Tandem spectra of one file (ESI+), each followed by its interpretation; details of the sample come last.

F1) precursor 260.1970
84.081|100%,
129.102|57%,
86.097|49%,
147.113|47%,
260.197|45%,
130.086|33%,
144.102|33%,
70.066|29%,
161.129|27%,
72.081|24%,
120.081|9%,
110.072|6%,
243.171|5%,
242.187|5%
Assigned ions: 147.113 C6H15N2O2+, 144.102 C7H14NO2+, 130.086 C6H12NO2+, 129.102 C6H13N2O+, 86.097 C5H12N+, 84.081 C5H10N+. Likely formula C12H25N3O3 ([M+H]+, ion C12H26N3O3+). Class: Carboxylic acids and derivatives. RT = 7.4 min.
Ranked candidates for C12H25N3O3 [M+H]+: isoleucyl-lysine, CCC(C)C(N)C(=O)NC(CCCCN)C(=O)O, p=0.20; leucyllysine, CC(C)CC(N)C(=O)NC(CCCCN)C(=O)O, p=0.12; something else, p=0.68

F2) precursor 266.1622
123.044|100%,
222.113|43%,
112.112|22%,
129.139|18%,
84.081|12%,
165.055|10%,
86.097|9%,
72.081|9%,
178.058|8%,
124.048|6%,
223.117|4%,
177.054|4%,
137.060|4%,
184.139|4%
Fragments with one fitting formula: 129.139 C7H17N2+, 112.112 C7H14N+, 86.097 C5H12N+, 84.081 C5H10N+, 72.081 C4H10N+. RT = 7.4 min

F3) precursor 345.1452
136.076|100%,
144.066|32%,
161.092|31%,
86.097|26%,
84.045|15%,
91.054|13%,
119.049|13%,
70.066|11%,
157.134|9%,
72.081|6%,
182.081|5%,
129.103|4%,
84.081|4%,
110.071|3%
Likely Tyr-Tyr, NC(Cc1ccc(O)cc1)C(=O)NC(Cc1ccc(O)cc1)C(=O)O or a close isomer (C18H20N2O5, [M+H]+). Class: Carboxylic acids and derivatives. RT = 7.5 min.
Ranked candidates for C18H20N2O5 [M+H]+: Tyr-Tyr, NC(Cc1ccc(O)cc1)C(=O)NC(Cc1ccc(O)cc1)C(=O)O, p=0.90; something else, p=0.10

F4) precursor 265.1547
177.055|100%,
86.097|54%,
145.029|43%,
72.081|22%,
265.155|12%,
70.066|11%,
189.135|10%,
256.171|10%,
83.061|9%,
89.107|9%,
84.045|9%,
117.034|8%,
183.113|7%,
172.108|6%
Likely Feruloylputrescine, COc1cc(C=CC(=O)NCCCCN)ccc1O (C14H20N2O3, [M+H]+). Class: Cinnamic acids and derivatives. RT = 7.5 min.
Ranked candidates for C14H20N2O3 [M+H]+: Feruloylputrescine, COc1cc(C=CC(=O)NCCCCN)ccc1O, p=0.87; COc1ccc(C=CC(=O)NCCCCN)cc1O, p=0.08; something else, p=0.05

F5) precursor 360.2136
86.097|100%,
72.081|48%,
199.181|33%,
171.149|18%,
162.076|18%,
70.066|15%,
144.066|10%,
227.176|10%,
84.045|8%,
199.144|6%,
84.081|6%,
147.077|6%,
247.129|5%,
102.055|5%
Tentatively Leu-Val-Glu, CC(C)CC(N)C(=O)NC(C(=O)NC(CCC(=O)O)C(=O)O)C(C)C or a related isomer (C16H29N3O6, [M+H]+). RT = 7.5 min

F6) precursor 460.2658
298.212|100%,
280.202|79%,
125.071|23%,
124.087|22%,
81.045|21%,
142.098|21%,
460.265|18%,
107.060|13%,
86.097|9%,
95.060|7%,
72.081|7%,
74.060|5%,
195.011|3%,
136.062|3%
Likely formula C21H37N3O8 ([M+H]+, ion C21H38N3O8+). RT = 7.5 min

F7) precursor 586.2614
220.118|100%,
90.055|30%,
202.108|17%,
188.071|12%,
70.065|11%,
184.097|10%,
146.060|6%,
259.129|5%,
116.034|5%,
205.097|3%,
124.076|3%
Candidate ion formulas, none certain: C26H40N3O12+ 0.12. Fragments with one fitting formula: 90.055 C3H8NO2+, 70.065 C4H8N+. RT = 7.5 min

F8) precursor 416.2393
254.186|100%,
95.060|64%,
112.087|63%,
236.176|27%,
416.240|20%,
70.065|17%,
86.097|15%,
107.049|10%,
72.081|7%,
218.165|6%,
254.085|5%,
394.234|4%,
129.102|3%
Assigned ions: 254.186 C13H24N3O2+, 112.087 C5H10N3+, 95.060 C5H7N2+. Likely formula C19H33N3O7 ([M+H]+, ion C19H34N3O7+). Class: Fatty Acyls. RT = 7.5 min.
Ranked candidates for C19H33N3O7 [M+H]+: O=C(CCCCCCCOC1OC(CO)C(O)C(O)C1O)NCCc1cnc[nH]1 (in silico), p=0.06; CC(CCCCCC(=O)NCCc1cnc[nH]1)OC1OC(CO)C(O)C(O)C1O (in silico), p=0.06; CCCCCC(CC(=O)NCCc1cnc[nH]1)OC1OC(CO)C(O)C(O)C1O (in silico), p=0.04; something else, p=0.84

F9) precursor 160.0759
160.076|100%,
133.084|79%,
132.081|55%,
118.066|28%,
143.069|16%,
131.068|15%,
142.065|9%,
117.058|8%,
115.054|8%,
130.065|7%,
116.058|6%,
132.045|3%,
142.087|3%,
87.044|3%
Fragments: 142.065 C10H8N+, 132.081 C9H10N+, 118.066 C8H8N+. Likely formula C10H9NO ([M+H]+, ion C10H10NO+). RT = 7.5 min

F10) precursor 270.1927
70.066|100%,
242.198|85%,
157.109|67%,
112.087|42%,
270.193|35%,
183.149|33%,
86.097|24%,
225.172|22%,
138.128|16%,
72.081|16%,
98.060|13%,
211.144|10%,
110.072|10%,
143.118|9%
Fragments: 242.198 C11H24N5O+, 183.149 C10H19N2O+, 157.109 C6H13N4O+, 112.087 C5H10N3+, 86.097 C5H12N+, 70.066 C4H8N+. Tentative composition C12H24N5O2+. Class: Carboxylic acids and derivatives. RT = 7.6 min

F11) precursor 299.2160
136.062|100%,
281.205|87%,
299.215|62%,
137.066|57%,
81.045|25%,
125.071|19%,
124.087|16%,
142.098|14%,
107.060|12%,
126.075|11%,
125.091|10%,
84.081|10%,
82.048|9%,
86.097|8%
Mass differences fit H2O to 281.205. Fragments with one fitting formula: 125.071 C6H9N2O+, 86.097 C5H12N+, 84.081 C5H10N+, 81.045 C4H5N2+. RT = 7.6 min

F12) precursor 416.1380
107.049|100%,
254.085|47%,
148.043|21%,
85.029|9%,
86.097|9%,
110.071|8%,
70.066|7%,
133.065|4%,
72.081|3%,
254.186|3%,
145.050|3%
Mass differences fit C6H10O5 to 254.085. Fragments with one fitting formula: 110.071 C5H8N3+, 107.049 C7H7O+, 86.097 C5H12N+, 85.029 C4H5O2+, 70.066 C4H8N+. RT = 7.6 min

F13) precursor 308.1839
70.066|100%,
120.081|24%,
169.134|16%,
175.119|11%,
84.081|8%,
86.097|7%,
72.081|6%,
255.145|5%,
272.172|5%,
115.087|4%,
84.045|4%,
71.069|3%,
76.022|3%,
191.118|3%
Fragments with one fitting formula: 169.134 C9H17N2O+, 120.081 C8H10N+, 86.097 C5H12N+, 84.081 C5H10N+, 70.066 C4H8N+. RT = 7.7 min

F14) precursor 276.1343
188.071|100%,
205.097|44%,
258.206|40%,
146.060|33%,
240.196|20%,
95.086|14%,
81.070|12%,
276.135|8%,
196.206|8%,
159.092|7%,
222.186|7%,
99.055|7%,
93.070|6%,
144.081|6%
Tentatively Alanyl-tryptophan, CC(N)C(=O)NC(Cc1c[nH]c2ccccc12)C(=O)O or a related isomer (C14H17N3O3, [M+H]+). Class: Carboxylic acids and derivatives. RT = 7.7 min.
Ranked candidates for C14H17N3O3 [M+H]+: Alanyl-tryptophan, CC(N)C(=O)NC(Cc1c[nH]c2ccccc12)C(=O)O, p=0.63; CC(N)C(=O)NC(Cc1cc2ccccc2[nH]1)C(=O)O, p=0.04; something else, p=0.33

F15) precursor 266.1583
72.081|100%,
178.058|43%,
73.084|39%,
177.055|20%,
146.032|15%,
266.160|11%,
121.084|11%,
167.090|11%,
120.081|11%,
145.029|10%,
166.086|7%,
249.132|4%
Tentatively Valylphenylalanine, CC(C)C(N)C(=O)NC(Cc1ccccc1)C(=O)O or a related isomer (C14H20N2O3, [M+H]+). Class: Carboxylic acids and derivatives. What was isolated is the M+1 isotope of that ion. RT = 7.7 min

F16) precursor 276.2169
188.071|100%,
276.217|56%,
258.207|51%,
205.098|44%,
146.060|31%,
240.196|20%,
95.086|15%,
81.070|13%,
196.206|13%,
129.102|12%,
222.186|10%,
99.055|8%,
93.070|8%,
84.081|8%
Likely formula C14H29NO4 ([M+H]+, ion C14H30NO4+). RT = 7.7 min

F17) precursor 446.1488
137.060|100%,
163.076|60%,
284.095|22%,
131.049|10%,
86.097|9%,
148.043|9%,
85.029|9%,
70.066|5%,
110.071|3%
Mass differences fit C6H10O5 to 284.095. Fragments with one fitting formula: 86.097 C5H12N+, 85.029 C4H5O2+. RT = 7.7 min

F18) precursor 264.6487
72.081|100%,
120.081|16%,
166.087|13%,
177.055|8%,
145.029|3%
Not annotated. RT = 7.7 min

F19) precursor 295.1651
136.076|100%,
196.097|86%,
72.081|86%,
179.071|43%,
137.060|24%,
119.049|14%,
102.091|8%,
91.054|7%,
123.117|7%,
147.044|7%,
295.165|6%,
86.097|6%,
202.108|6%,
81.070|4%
Fragments: 196.097 C10H14NO3+, 179.071 C10H11O3+, 137.060 C8H9O2+, 136.076 C8H10NO+, 119.049 C8H7O+, 72.081 C4H10N+. Tentatively COC(=O)C(Cc1ccc(O)cc1)NC(=O)C(N)C(C)C or a related isomer (C15H22N2O4, [M+H]+). Class: Carboxylic acids and derivatives. RT = 7.8 min.
Ranked candidates for C15H22N2O4 [M+H]+: COC(=O)C(Cc1ccc(O)cc1)NC(=O)C(N)C(C)C, p=0.54; something else, p=0.46

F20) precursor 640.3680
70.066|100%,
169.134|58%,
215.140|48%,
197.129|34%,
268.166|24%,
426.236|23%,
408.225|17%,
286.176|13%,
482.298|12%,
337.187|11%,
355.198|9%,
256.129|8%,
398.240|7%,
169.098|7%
Peaks explained: 215.140 C10H19N2O3+, 169.134 C9H17N2O+, 70.066 C4H8N+. Likely formula C29H49N7O9 ([M+H]+, ion C29H50N7O9+). Class: Polypeptides. RT = 7.8 min

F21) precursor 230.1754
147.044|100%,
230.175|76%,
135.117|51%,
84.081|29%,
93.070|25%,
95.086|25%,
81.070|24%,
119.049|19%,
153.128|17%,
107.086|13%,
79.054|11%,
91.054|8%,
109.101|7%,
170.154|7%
Likely formula C12H23NO3 ([M+H]+, ion C12H24NO3+). RT = 7.8 min

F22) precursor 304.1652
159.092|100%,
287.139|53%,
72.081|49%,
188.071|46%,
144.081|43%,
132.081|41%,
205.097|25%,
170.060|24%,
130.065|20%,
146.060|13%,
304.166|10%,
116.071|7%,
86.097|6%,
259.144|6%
Likely tryptophylvaline, CC(C)C(NC(=O)C(N)Cc1c[nH]c2ccccc12)C(=O)O or a close isomer (C16H21N3O3, [M+H]+). Class: Carboxylic acids and derivatives. RT = 7.9 min.
Ranked candidates for C16H21N3O3 [M+H]+: tryptophylvaline, CC(C)C(NC(=O)C(N)Cc1c[nH]c2ccccc12)C(=O)O, p=0.74; something else, p=0.26

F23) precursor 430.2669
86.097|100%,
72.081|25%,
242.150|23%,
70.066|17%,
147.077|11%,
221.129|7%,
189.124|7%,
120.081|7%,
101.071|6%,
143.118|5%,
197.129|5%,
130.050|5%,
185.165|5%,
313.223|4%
Likely formula C19H35N5O6 ([M+H]+, ion C19H36N5O6+). This scan alone may not settle the call. RT = 7.9 min

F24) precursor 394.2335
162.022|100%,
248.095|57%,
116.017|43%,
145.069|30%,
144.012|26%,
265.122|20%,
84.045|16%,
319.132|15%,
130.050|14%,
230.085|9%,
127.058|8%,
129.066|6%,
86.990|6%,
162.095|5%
Composition C20H32N3O5+; not identified further. This scan alone may not settle the call. RT = 7.9 min

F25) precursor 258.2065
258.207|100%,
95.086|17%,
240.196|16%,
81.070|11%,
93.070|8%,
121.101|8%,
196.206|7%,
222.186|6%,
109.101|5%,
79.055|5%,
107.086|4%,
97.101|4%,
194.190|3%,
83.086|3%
Likely formula C14H27NO3 ([M+H]+, ion C14H28NO3+). This scan alone may not settle the call. RT = 7.9 min.
Ranked candidates for C14H27NO3 [M+H]+: CC1NC(CCCCCCCC(=O)O)CCC1O, p=0.17; something else, p=0.83

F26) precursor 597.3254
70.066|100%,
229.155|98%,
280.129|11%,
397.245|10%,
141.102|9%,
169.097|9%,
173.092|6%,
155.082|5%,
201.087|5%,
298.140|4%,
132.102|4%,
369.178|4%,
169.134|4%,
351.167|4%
Candidate ion formulas, none certain: C27H45N6O9+ 0.21. Fragments with one fitting formula: 173.092 C7H13N2O3+, 169.097 C8H13N2O2+, 155.082 C7H11N2O2+, 141.102 C7H13N2O+, 70.066 C4H8N+. RT = 7.9 min

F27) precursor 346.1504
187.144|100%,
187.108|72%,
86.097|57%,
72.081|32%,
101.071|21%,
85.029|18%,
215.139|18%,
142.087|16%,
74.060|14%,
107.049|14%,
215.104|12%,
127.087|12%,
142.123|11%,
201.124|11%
Composition C15H24NO8+; not identified further. This scan alone may not settle the call. Much of the strong signal is not assigned to this ion. RT = 7.9 min

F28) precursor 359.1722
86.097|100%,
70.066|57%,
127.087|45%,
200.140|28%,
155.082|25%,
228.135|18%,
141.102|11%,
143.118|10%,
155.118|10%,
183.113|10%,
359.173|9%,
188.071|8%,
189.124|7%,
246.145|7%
Fragments: 86.097 C5H12N+, 70.066 C4H8N+. Likely NCC(=O)N1CCCC1C(=O)NC(Cc1c[nH]c2ccccc12)C(=O)O or a close isomer (C18H22N4O4, [M+H]+). RT = 7.9 min.
Ranked candidates for C18H22N4O4 [M+H]+: NCC(=O)N1CCCC1C(=O)NC(Cc1c[nH]c2ccccc12)C(=O)O, p=0.74; something else, p=0.26

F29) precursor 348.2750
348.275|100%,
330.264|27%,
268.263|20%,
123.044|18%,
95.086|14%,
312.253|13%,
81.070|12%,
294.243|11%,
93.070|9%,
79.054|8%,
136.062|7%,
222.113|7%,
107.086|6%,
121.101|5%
Assigned ions: 330.264 C18H36NO4+, 268.263 C17H34NO+, 123.044 C7H7O2+, 95.086 C7H11+. Likely formula C18H37NO5 ([M+H]+, ion C18H38NO5+). RT = 8.0 min

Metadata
Organism listed for the study: Solanum lycopersicum
Acquired on: Q Exactive
Sample: extract: methanol-water (1:1); method: Scherzo column, positive ESI, Q Exactive
Project: Tomato Endophyte Positive Mode
Tags: Tomato, Endophyte
Repository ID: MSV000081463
